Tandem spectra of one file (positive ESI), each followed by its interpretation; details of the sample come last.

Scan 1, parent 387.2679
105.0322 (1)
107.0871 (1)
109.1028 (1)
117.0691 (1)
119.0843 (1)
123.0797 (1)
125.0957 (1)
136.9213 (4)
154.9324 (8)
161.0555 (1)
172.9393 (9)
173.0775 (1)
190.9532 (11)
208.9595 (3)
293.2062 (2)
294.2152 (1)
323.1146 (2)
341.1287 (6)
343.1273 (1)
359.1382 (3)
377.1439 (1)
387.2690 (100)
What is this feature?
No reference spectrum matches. No formula scored well. Fragments with one fitting formula: 109.1028 C8H13+, 107.0871 C8H11+. RT 356 s.

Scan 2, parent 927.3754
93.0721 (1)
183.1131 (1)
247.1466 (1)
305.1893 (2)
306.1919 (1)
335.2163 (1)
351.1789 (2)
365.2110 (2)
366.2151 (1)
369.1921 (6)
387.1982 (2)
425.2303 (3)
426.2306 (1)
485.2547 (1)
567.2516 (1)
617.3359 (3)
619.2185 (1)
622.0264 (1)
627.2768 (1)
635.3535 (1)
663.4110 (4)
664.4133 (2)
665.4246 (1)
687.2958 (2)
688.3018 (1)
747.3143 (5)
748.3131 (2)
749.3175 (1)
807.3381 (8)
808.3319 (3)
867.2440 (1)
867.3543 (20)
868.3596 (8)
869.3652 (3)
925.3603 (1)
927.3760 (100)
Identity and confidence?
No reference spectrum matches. No formula scored well. Neutral losses: C2H4O2 to 867.3543, C6H12O6 to 747.3143. RT 356 s.

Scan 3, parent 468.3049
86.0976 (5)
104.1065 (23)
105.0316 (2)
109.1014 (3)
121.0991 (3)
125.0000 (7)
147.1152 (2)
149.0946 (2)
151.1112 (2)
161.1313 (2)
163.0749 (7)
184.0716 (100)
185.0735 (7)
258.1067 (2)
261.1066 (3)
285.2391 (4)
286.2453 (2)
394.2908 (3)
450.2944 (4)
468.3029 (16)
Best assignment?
Ion formula C22H47NO7P+; adduct and structure open. A better scan would help confirm this. RT 357 s.

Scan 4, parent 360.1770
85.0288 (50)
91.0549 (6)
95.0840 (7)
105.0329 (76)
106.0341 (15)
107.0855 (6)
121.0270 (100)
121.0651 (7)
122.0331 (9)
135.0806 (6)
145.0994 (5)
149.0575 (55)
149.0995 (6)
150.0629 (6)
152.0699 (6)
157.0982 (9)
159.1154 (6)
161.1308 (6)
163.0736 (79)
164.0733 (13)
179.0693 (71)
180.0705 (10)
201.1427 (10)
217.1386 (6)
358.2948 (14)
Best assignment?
Ion formula C20H26NO5+; adduct and structure open. A better scan would help confirm this. RT 360 s.

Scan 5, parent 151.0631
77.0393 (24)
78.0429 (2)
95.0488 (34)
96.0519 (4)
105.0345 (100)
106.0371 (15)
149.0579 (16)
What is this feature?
Ion C6H7N4O+, likely [M+H]+ of C6H6N4O; structure open. A better scan would help confirm this. RT 367 s.

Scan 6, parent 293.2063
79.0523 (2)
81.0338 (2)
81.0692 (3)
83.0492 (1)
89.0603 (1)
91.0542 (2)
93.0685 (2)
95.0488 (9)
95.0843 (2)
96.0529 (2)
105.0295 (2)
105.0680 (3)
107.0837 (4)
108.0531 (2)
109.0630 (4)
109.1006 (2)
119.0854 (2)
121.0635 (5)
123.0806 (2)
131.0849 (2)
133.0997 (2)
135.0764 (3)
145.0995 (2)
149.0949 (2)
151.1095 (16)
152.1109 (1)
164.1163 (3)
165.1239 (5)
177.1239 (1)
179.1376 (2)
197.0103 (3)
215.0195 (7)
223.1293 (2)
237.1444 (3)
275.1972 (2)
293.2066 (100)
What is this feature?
Tentative composition C16H30NaO3+. A better scan would help confirm this. RT 375 s.

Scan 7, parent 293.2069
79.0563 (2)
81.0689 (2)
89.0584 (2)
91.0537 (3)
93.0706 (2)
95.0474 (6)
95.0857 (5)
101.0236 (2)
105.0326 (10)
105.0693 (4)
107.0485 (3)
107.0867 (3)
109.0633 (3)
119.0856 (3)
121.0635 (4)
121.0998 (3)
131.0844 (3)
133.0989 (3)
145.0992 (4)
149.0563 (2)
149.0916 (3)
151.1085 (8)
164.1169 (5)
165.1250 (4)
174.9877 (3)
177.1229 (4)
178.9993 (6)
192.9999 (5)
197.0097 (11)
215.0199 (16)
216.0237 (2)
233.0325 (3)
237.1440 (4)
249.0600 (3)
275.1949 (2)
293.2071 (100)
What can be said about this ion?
Tentative composition C16H30NaO3+. A better scan would help confirm this. RT 380 s.

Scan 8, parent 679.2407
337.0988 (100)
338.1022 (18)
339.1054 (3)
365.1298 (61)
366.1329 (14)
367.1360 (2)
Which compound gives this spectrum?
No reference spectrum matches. Ranked ion formulas (unconfirmed): C36H39O13+, score 0.15; C29H43O18+, score 0.09. RT 396 s.

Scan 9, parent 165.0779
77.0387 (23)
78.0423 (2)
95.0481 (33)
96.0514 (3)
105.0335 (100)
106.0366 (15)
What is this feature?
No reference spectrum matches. Ranked ion formulas (unconfirmed): C7H9N4O+, score 0.79. Top candidate: [M+H]+ of C7H8N4O. RT 406 s.

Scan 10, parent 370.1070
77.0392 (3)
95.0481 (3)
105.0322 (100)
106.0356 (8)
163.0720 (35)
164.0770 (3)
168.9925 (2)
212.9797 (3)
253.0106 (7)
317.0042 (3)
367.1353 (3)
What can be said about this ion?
Tentative composition C18H21KNO5+. This ion alone may not settle the call. RT 407 s.

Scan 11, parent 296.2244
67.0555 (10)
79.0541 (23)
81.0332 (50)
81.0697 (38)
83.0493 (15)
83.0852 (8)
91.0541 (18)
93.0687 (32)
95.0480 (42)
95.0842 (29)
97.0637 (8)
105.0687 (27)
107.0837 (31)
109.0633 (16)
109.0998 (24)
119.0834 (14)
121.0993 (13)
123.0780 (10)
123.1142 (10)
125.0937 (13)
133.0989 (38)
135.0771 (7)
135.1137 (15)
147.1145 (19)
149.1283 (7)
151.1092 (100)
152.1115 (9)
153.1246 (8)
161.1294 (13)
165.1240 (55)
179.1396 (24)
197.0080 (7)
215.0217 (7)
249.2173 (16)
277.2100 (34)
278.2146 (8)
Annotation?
Tentative composition C17H30NO3+. A better scan would help confirm this. Some main peaks are unassigned, so the spectrum may be mixed. RT 408 s.

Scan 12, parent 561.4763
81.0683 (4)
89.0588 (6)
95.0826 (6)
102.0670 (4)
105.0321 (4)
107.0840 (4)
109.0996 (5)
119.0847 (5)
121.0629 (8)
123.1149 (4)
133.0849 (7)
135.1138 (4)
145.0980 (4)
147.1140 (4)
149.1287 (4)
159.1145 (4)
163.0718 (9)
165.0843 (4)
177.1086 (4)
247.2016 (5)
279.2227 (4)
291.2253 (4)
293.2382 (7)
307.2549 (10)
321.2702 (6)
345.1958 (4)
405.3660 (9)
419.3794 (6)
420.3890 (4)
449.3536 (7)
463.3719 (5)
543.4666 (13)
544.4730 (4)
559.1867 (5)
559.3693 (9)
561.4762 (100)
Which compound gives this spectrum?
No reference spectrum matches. No formula scored well. Neutral losses: H2O to 543.4666. Fragments with one fitting formula: 89.0588 C4H9O2+. RT 411 s.

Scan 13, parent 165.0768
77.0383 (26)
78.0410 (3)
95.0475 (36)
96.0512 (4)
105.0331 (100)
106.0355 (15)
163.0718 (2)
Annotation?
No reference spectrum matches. Ranked ion formulas (unconfirmed): C7H9N4O+, score 0.76. RT 412 s.

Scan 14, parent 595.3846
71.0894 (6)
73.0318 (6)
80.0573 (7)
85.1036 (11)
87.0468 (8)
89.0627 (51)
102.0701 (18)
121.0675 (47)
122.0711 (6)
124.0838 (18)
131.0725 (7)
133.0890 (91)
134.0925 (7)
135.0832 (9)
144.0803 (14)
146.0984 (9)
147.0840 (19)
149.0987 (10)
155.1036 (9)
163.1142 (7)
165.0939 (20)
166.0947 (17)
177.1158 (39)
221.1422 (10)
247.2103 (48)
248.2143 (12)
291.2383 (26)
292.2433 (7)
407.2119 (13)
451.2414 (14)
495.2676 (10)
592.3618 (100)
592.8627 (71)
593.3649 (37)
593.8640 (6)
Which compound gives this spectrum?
Tentative composition C31H56NaO9+. This ion alone may not settle the call. RT 422 s.

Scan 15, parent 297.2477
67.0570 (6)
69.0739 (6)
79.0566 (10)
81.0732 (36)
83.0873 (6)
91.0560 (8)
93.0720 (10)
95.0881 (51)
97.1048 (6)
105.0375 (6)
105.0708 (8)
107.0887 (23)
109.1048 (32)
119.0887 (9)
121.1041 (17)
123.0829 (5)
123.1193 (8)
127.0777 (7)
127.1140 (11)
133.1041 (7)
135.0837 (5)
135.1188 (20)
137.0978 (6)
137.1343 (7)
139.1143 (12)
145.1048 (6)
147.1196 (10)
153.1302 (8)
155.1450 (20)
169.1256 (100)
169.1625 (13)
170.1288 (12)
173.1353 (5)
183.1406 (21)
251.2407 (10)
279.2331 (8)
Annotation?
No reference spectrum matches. No formula scored well. Fragments with one fitting formula: 139.1143 C9H15O+, 137.1343 C10H17+, 135.1188 C10H15+, 127.1140 C8H15O+, 127.0777 C7H11O2+, 123.1193 C9H15+, 93.0720 C7H9+, 83.0873 C6H11+. RT 424 s.

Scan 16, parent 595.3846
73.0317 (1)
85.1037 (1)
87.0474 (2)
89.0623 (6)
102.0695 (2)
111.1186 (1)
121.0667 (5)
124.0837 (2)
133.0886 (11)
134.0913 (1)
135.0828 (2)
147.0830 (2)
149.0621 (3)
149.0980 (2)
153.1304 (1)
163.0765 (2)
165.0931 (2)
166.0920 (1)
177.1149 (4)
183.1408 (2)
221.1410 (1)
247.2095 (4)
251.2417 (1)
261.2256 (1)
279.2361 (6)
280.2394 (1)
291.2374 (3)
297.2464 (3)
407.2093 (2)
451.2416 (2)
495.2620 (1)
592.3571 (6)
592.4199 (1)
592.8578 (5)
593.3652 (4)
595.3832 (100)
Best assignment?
Tentative composition C31H56NaO9+. A better scan would help confirm this. RT 427 s.

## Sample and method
Source: Homo sapiens
Acquired on: maXis
Preparation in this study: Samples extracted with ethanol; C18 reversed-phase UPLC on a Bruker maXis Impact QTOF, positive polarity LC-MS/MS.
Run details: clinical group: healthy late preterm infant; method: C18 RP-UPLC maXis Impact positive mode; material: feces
